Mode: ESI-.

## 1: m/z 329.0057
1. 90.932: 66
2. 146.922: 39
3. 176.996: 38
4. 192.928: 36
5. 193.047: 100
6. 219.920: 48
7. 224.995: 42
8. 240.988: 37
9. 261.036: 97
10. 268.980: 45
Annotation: Likely metal adduct ion. (p = 0.50) The spectrum may be mixed. Observed at 5.8 min. CE 40.

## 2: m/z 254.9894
1. 128.995: 40
2. 142.991: 37 C4F5-
3. 151.016: 50
4. 166.992: 61
5. 170.987: 68
6. 194.987: 85 C4HF6O2- (loss of C2HFO)
7. 212.046: 48
8. 214.993: 100
9. 235.002: 44
10. 254.987: 75 C6H2F7O3- (precursor)
Annotation: Ion formula probably C6H2F7O3-. (p = 0.75) The spectrum may be mixed. Observed at 5.8 min. CE 40.

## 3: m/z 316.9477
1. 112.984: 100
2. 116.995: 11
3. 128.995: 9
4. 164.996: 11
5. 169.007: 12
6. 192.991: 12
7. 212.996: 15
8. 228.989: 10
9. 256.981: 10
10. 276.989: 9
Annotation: Likely salt cluster ion: C5HO6F6Na2-. This scan alone may not settle the call. (p = 0.84) The spectrum may be mixed. Observed at 5.8 min. CE 40.

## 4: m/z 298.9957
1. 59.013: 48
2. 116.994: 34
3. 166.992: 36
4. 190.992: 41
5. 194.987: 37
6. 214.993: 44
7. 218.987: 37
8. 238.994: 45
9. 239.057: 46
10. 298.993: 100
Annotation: No annotation. The spectrum may be mixed. Observed at 5.8 min. CE 40.

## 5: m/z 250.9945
1. 116.995: 58 C5F3-
2. 139.075: 38
3. 182.987: 59
4. 183.066: 73
5. 190.992: 34 C5HF6O- (loss of C2HFO)
6. 202.993: 32
7. 210.981: 44
8. 210.999: 32
9. 230.984: 64 C7HF6O2- (loss of HF)
10. 250.991: 100 C7H2F7O2- (precursor)
Annotation: Ion formula probably C7H2F7O2-. This scan alone may not settle the call. (p = 0.68) The spectrum may be mixed. Observed at 5.8 min. CE 40.

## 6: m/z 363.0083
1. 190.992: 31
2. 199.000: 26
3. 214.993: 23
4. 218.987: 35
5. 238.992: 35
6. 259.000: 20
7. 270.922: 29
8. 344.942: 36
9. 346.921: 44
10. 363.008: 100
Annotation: No confident match or formula. The spectrum may be mixed. Observed at 5.8 min. CE 40.

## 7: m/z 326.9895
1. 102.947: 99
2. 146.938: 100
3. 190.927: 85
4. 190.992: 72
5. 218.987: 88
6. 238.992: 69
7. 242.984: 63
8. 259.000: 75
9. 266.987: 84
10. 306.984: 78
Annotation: Likely copper adduct ion: CuC12H9N4O2Na-. (p = 0.58) The spectrum may be mixed. Observed at 5.8 min. CE 40.

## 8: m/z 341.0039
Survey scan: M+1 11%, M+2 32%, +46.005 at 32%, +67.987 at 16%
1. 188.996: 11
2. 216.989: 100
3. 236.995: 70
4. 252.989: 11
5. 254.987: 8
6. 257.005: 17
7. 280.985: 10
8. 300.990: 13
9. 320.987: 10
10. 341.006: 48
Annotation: Tentative formulas, best first: C14H10ClO8- 0.29. Observed at 5.9 min. CE 40.

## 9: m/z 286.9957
1. 116.994: 82 C5F3-
2. 154.992: 46
3. 163.016: 31
4. 178.992: 32 C7F5-
5. 182.987: 100
6. 202.993: 61
7. 206.987: 30 C8F5O- (loss of CH4O4)
8. 222.999: 31 C8H3F4O3- (loss of CHFO2)
9. 226.993: 31
10. 266.988: 33 C9H3F4O5- (loss of HF)
Annotation: Ion formula probably C9H4F5O5-. Another ion of the same compound would help confirm this. (p = 0.61) The spectrum may be mixed. Observed at 5.9 min. CE 40.

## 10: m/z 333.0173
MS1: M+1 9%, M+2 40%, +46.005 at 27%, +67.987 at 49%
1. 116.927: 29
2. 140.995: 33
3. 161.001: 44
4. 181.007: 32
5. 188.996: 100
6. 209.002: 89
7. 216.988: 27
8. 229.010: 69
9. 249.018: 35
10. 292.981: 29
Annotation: Likely cobalt adduct ion: CoC7H18N2O7S-. (p = 0.62). Observed at 5.9 min. CE 40.

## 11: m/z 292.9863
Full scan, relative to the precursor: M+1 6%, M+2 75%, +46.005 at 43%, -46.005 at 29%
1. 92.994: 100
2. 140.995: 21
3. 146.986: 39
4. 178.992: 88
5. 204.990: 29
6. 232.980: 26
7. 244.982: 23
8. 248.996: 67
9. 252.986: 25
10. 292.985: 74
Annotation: Likely copper adduct ion: CuC11H8N3O3-. (p = 0.66). Observed at 5.9 min. CE 40.

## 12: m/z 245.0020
1. 68.994: 5 CF3-
2. 128.995: 5
3. 176.996: 5
4. 177.055: 6
5. 178.992: 6
6. 180.989: 100 C6HF4O2- (loss of C2H2F2)
7. 204.989: 28
8. 216.989: 6
9. 224.996: 15 C8H2F5O2- (loss of HF)
10. 245.005: 10 C8H3F6O2- (precursor)
Annotation: Ion formula probably C8H3F6O2-. Another ion of the same compound would help confirm this. (p = 0.68) The spectrum may be mixed. Observed at 5.9 min. CE 40.

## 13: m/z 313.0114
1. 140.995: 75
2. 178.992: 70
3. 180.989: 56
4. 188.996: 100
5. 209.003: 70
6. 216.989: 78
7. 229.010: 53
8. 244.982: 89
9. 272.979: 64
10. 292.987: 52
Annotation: Likely metal adduct ion. (p = 0.51) The spectrum may be mixed. Observed at 5.9 min. CE 40.

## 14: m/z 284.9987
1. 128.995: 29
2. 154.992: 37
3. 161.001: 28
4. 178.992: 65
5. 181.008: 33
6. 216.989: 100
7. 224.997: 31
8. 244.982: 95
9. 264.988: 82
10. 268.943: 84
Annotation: No confident match or formula. The spectrum may be mixed. Observed at 5.9 min. CE 40.

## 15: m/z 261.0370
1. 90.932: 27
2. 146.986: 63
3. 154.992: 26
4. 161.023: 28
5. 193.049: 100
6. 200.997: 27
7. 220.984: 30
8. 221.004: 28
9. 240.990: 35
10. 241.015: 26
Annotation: Ion formula probably C11H10NaO6-. Another ion of the same compound would help confirm this. The spectrum may be mixed. Observed at 5.9 min. CE 40.

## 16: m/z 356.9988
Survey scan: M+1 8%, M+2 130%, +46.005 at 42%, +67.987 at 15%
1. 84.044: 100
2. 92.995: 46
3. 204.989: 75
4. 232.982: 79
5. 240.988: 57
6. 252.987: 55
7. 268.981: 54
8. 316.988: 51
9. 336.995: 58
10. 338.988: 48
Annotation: Losses from the precursor: H2O to 338.988. Tentative formulas, best first: C13H7F2N2O6S- 0.84. Assuming C13H7F2N2O6S-: assigned ions: 338.988 C13H5F2N2O5S-, 336.995 C13H6FN2O6S-, 316.988 C12H7F2O6S-. Observed at 5.9 min. CE 40.

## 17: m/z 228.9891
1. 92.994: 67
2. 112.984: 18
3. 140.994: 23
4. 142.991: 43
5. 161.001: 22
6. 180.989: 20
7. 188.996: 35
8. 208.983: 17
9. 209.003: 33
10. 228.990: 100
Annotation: The ion is C8F7-. Another ion of the same compound would help confirm this. The spectrum may be mixed. Observed at 5.9 min. CE 40.

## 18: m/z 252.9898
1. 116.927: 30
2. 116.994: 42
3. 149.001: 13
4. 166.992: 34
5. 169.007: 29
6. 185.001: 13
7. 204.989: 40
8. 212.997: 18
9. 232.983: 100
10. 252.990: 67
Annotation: Likely copper adduct ion: CuC9H11O3Na-. (p = 0.60) The spectrum may be mixed. Observed at 5.9 min. CE 40.

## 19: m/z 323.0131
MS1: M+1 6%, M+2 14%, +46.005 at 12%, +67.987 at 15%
1. 128.995: 10
2. 178.992: 100
3. 198.998: 90
4. 216.990: 12
5. 219.005: 63
6. 239.012: 31
7. 242.987: 16
8. 262.995: 22 C8H2F7O2- (loss of C2H4O2)
9. 282.981: 12 C7H2F7O4- (loss of C3H4)
10. 323.017: 30 C10H6F7O4- (precursor)
Annotation: Ion formula probably C10H6F7O4-. Another ion of the same compound would help confirm this. (p = 0.69). Observed at 5.9 min. CE 40.

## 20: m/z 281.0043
1. 116.995: 45 C5F3-
2. 128.995: 35
3. 166.991: 37
4. 194.987: 40
5. 197.003: 43
6. 232.982: 58 C7F7O- (loss of CH4O2)
7. 240.988: 83
8. 260.978: 52
9. 261.004: 36
10. 281.006: 100 C8H4F7O3- (precursor)
Annotation: Ion formula probably C8H4F7O3-. Another ion of the same compound would help confirm this. (p = 0.86) The spectrum may be mixed. Observed at 5.9 min. CE 40.

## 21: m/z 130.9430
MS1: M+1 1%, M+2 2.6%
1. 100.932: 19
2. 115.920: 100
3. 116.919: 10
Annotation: Likely inorganic or metal-containing ion. (p = 0.80). Observed at 5.9 min. CE 40.

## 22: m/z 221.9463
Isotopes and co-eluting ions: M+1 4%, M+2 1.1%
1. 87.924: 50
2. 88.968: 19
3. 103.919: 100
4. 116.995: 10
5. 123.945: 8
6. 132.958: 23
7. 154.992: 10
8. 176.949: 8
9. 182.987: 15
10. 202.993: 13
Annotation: Likely inorganic or metal-containing ion. (p = 0.80). Observed at 5.9 min. CE 40.

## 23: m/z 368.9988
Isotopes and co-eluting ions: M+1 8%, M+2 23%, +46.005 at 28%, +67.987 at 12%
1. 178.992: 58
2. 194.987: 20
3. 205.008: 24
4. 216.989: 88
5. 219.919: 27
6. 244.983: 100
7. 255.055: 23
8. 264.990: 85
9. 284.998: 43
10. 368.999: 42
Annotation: No annotation. Observed at 5.9 min. CE 40.

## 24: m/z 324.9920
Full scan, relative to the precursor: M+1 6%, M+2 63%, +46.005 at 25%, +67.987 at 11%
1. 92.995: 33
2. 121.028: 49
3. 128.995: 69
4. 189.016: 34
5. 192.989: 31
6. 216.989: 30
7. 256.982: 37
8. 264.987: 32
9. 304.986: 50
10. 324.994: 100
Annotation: Likely metal adduct ion. This scan alone may not settle the call. (p = 0.72). Observed at 5.9 min. CE 40.

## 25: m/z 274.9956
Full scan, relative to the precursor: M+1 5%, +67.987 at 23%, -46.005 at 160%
1. 92.994: 26 C3F3-
2. 120.990: 48 C4F3O-
3. 140.995: 25
4. 142.991: 20
5. 178.992: 26
6. 206.985: 30
7. 214.991: 24
8. 234.977: 24
9. 254.984: 74 C9HF6O2- (loss of HF)
10. 274.993: 100 C9H2F7O2- (precursor)
Annotation: Ion formula probably C9H2F7O2-. (p = 0.63). Observed at 5.9 min. CE 40.

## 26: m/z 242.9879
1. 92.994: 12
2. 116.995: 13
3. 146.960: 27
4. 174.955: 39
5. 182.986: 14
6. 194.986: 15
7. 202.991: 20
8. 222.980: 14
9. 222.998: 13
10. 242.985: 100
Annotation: Losses from the precursor: HF to 222.980, CH4S to 194.986. The spectrum may be mixed. Observed at 5.9 min. CE 40.

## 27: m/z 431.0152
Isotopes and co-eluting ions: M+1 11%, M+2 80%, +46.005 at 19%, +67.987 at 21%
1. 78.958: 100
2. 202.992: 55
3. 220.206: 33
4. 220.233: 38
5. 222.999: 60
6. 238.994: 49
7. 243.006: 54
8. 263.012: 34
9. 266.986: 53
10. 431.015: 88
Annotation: Unassigned. Observed at 5.9 min. CE 40.

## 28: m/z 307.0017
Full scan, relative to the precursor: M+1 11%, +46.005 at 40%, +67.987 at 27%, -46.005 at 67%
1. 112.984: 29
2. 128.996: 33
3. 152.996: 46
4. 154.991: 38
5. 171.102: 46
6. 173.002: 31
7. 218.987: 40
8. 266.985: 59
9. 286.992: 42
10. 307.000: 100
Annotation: The ion at 152.996 would be the monomer if this is a proton-bound dimer. Losses from the precursor: HF to 286.992. Observed at 6.0 min. CE 40.

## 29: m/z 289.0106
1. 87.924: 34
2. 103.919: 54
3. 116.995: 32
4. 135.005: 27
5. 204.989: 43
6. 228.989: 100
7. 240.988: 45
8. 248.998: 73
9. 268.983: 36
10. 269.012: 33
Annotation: Losses from the precursor: C2H4O2 to 228.989. The spectrum may be mixed. Observed at 6.0 min. CE 40.

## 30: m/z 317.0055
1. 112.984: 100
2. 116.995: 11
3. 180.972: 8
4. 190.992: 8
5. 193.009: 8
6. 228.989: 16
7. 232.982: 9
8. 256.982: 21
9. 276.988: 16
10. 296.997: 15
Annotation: Tentative formulas, best first: C11H4F3N2O6- 0.62. The spectrum may be mixed. Observed at 6.0 min. CE 40.

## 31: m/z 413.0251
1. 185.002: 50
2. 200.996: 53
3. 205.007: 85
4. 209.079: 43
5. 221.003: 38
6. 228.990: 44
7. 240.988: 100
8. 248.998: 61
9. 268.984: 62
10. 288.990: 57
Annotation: Tentative formulas, best first: C21H14ClO5S- 0.18; C11H14N2O13P- 0.09. The spectrum may be mixed. Observed at 6.0 min. CE 40.

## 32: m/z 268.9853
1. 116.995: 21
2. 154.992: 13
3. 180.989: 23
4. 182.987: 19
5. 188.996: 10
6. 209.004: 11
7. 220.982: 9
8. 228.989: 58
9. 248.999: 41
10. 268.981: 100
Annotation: Unknown. The spectrum may be mixed. Observed at 6.0 min. CE 40.

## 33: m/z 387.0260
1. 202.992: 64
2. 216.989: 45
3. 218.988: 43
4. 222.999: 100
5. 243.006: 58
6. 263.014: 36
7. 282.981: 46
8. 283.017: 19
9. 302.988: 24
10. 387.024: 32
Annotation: Tentative formulas, best first: C15H10F3N2O5S- 0.09. The spectrum may be mixed. Observed at 6.0 min. CE 40.

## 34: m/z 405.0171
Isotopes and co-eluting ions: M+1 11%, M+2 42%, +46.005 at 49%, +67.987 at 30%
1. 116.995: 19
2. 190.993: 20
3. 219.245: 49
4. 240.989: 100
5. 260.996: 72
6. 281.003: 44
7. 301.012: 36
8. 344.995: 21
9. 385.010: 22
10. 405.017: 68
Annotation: Losses from the precursor: HF to 385.010, C2H4O2 to 344.995. Observed at 6.0 min. CE 40.

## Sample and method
Species: Edwardsiella tarda
Acquired on: Agilent 6470A
Preparation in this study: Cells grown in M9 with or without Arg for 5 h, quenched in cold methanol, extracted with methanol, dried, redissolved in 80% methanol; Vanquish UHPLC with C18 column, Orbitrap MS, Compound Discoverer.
Sample metadata: medium: M9 minimal medium; strain: ATCC 15947; time: 5 h; treatment: exogenous L-arginine; material: Bacterial cells
Dataset: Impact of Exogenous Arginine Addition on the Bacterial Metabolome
